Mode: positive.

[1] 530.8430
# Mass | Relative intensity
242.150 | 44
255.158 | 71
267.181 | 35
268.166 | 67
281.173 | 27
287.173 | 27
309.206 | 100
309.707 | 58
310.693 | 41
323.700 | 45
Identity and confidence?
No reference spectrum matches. No formula scored well. Retention time: 220 s.

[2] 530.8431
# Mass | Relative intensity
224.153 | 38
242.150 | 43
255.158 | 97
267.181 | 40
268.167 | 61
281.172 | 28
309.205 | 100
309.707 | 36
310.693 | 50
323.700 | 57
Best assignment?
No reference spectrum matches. No formula scored well. Retention time: 222 s.

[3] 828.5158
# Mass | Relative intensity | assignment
89.062 | 43 | 
131.073 | 15 | 
133.085 | 100 | C6H13O3+
175.095 | 14 | C8H15O4+
177.111 | 56 | 
221.137 | 22 | C10H21O5+
265.165 | 16 | C12H25O6+
811.486 | 32 | C36H75O19+ loss of NH3
812.490 | 17 | C35H74NO19+ loss of CH4
828.514 | 40 | C36H78NO19+ (precursor)
Best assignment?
[M+NH4]+ of C36H74O19; best candidate, uncertain: OCCOCCOCCOCCOCCOCCOCCOCCOCCOCCOCCOCCOCCOCCOCCOCCOCCOCCO. Retention time: 222 s.
Chance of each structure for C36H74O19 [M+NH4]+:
  OCCOCCOCCOCCOCCOCCOCCOCCOCCOCCOCCOCCOCCOCCOCCOCCOCCOCCO, p=0.62
  not listed, p=0.38

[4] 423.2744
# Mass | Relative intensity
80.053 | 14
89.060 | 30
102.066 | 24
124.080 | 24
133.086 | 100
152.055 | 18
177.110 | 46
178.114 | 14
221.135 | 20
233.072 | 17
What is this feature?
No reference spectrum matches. No formula scored well. Low-mass fragments fit 89.060 C4H9O2+. Retention time: 223 s.

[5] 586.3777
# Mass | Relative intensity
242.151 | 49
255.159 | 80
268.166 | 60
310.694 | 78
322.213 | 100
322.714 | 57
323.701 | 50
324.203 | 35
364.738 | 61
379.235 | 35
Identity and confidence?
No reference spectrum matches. No formula scored well. Retention time: 224 s.

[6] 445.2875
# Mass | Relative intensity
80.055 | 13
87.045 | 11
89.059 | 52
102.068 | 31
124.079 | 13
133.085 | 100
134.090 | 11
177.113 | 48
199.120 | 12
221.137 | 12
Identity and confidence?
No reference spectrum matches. No formula scored well. Low-mass fragments fit 89.059 C4H9O2+, 87.045 C4H7O2+. Retention time: 226 s.

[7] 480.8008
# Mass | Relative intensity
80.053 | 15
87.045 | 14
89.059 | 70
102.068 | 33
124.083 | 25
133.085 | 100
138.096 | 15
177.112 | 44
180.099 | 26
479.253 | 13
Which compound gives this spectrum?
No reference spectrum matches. No formula scored well. Low-mass fragments fit 89.059 C4H9O2+, 87.045 C4H7O2+. Retention time: 231 s.

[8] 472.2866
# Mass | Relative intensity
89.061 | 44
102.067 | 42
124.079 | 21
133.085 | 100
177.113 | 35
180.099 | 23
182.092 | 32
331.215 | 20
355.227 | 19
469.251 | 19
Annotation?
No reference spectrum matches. No formula scored well. Low-mass fragments fit 89.061 C4H9O2+. Retention time: 231 s.

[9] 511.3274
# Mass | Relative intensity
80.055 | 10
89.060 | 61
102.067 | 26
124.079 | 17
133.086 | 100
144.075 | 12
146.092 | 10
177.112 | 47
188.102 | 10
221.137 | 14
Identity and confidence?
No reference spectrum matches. No formula scored well. Low-mass fragments fit 144.075 C5H10N3O2+, 89.060 C4H9O2+. Retention time: 234 s.

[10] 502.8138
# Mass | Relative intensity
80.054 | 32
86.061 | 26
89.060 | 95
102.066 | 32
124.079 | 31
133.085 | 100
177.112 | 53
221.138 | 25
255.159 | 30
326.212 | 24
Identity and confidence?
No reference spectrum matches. No formula scored well. Low-mass fragments fit 89.060 C4H9O2+, 86.061 C4H8NO+. Retention time: 234 s.

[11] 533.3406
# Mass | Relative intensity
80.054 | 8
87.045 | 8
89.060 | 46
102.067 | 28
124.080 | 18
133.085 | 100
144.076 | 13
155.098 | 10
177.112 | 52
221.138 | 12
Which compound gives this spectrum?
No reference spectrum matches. No formula scored well. Low-mass fragments fit 89.060 C4H9O2+, 87.045 C4H7O2+. Retention time: 237 s.

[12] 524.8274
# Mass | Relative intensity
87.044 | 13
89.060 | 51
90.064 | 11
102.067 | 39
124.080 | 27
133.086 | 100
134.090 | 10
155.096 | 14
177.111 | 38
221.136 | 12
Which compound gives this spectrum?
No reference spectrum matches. No formula scored well. Low-mass fragments fit 89.060 C4H9O2+, 87.044 C4H7O2+. Retention time: 237 s.

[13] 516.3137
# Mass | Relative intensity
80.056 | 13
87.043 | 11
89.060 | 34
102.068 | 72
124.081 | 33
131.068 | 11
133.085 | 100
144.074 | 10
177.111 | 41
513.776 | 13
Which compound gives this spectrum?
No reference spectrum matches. No formula scored well. Low-mass fragments fit 89.060 C4H9O2+, 87.043 C4H7O2+. Retention time: 237 s.

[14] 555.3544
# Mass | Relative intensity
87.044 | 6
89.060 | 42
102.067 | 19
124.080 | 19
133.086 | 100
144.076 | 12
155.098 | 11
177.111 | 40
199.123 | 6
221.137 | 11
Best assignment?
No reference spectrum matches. No formula scored well. Low-mass fragments fit 89.060 C4H9O2+, 87.044 C4H7O2+. Retention time: 240 s.

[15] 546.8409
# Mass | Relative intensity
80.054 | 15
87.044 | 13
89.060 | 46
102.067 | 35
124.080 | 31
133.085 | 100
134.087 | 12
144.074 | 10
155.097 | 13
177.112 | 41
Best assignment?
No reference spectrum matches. No formula scored well. Low-mass fragments fit 89.060 C4H9O2+, 87.044 C4H7O2+. Retention time: 240 s.

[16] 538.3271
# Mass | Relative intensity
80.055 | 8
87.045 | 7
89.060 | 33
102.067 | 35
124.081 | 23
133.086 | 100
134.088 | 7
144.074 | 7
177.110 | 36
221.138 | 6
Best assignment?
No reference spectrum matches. No formula scored well. Low-mass fragments fit 89.060 C4H9O2+, 87.045 C4H7O2+. Retention time: 240 s.

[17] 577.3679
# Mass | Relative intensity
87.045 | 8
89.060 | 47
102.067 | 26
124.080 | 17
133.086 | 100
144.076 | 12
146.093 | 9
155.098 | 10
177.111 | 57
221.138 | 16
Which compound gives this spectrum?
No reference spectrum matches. No formula scored well. Low-mass fragments fit 89.060 C4H9O2+, 87.045 C4H7O2+. Retention time: 241 s.

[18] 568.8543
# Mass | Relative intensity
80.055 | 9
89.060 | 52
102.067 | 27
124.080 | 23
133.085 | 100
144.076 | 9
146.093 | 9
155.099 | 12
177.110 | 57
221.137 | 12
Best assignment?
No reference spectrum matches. No formula scored well. Low-mass fragments fit 89.060 C4H9O2+. Retention time: 242 s.

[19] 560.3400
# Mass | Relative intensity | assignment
80.054 | 18 | 
89.060 | 58 | C4H9O2+
102.067 | 43 | 
111.070 | 9 | 
124.080 | 19 | 
131.070 | 9 | C6H11O3+
133.086 | 100 | C6H13O3+
177.111 | 31 | 
199.124 | 9 | 
557.803 | 10 | 
What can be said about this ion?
Best ion formula, uncertain: C28H50NO10+. This spectrum alone may not be enough to confirm it. Retention time: 244 s.

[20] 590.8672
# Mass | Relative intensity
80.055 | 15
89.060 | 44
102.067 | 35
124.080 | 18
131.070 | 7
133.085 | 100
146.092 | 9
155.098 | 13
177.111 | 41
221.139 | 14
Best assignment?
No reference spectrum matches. No formula scored well. Low-mass fragments fit 89.060 C4H9O2+. Retention time: 245 s.

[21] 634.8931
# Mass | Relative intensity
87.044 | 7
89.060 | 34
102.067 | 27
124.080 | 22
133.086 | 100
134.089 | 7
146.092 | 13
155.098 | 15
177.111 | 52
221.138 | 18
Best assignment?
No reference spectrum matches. No formula scored well. Low-mass fragments fit 89.060 C4H9O2+, 87.044 C4H7O2+. Retention time: 249 s.

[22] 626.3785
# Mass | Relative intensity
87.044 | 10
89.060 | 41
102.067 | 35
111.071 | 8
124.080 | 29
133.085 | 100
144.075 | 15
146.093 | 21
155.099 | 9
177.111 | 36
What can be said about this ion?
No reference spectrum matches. No formula scored well. Low-mass fragments fit 144.075 C5H10N3O2+, 89.060 C4H9O2+, 87.044 C4H7O2+. Retention time: 251 s.

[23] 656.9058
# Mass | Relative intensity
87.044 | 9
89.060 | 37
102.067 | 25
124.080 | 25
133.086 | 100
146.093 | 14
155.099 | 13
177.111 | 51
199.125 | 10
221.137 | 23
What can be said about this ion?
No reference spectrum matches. No formula scored well. Low-mass fragments fit 89.060 C4H9O2+, 87.044 C4H7O2+. Retention time: 252 s.

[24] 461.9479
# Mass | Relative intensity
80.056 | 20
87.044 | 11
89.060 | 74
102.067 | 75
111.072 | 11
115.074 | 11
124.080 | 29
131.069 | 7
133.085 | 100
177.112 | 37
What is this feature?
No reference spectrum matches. No formula scored well. Low-mass fragments fit 89.060 C4H9O2+, 87.044 C4H7O2+. Retention time: 256 s.

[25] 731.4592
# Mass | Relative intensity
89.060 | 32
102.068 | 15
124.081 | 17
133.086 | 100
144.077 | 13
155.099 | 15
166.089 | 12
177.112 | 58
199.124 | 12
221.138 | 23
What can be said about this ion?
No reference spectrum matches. No formula scored well. Low-mass fragments fit 89.060 C4H9O2+. Retention time: 257 s.

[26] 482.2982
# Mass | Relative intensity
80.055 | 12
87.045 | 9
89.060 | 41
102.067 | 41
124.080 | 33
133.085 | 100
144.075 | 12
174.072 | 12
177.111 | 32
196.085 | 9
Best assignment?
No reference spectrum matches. No formula scored well. Low-mass fragments fit 89.060 C4H9O2+, 87.045 C4H7O2+. Retention time: 258 s.

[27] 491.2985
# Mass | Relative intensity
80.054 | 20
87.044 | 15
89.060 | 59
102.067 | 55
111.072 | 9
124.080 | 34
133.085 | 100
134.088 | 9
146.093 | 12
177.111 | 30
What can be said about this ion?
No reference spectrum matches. No formula scored well. Low-mass fragments fit 89.060 C4H9O2+, 87.044 C4H7O2+. Retention time: 259 s.

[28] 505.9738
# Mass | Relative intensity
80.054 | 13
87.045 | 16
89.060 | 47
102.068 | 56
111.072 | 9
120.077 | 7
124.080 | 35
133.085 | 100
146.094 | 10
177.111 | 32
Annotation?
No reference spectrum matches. No formula scored well. Low-mass fragments fit 89.060 C4H9O2+, 87.045 C4H7O2+. Retention time: 262 s.

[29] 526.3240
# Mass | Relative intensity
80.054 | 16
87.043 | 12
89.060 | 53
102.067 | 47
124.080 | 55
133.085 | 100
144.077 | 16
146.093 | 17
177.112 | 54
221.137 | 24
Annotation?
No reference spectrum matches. No formula scored well. Low-mass fragments fit 89.060 C4H9O2+, 87.043 C4H7O2+. Retention time: 264 s.

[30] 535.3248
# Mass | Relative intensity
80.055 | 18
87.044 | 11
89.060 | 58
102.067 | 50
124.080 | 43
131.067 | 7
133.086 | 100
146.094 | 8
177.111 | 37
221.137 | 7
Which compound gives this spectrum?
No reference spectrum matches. No formula scored well. Low-mass fragments fit 89.060 C4H9O2+, 87.044 C4H7O2+. Retention time: 265 s.

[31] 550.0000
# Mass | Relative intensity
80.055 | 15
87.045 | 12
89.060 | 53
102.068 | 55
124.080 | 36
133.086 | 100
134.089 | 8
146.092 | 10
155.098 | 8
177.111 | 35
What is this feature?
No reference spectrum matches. No formula scored well. Low-mass fragments fit 89.060 C4H9O2+, 87.045 C4H7O2+. Retention time: 267 s.

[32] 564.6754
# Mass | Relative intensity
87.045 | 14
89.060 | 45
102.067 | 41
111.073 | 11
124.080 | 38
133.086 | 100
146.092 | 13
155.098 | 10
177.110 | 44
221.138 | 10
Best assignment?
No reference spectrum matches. No formula scored well. Low-mass fragments fit 89.060 C4H9O2+, 87.045 C4H7O2+. Retention time: 268 s.

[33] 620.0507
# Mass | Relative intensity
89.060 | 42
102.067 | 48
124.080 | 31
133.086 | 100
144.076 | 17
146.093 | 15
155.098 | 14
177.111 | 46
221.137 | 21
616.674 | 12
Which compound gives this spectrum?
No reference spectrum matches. No formula scored well. Low-mass fragments fit 144.076 C5H10N3O2+, 89.060 C4H9O2+. Retention time: 272 s.

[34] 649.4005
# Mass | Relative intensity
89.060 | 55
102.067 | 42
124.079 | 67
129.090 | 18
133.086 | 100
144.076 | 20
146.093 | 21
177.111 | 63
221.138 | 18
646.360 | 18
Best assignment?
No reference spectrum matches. No formula scored well. Low-mass fragments fit 89.060 C4H9O2+. Retention time: 275 s.

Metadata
Organism or sample type: Homo sapiens
Instrument: maXis (Bruker Daltonics maXis series)
Preparation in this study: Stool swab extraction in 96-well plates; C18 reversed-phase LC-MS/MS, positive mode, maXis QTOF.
This injection: dose: dilution factor 100; material: human stool
Project: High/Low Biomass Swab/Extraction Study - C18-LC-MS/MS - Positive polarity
Keywords: HighBiomass, LowBiomass
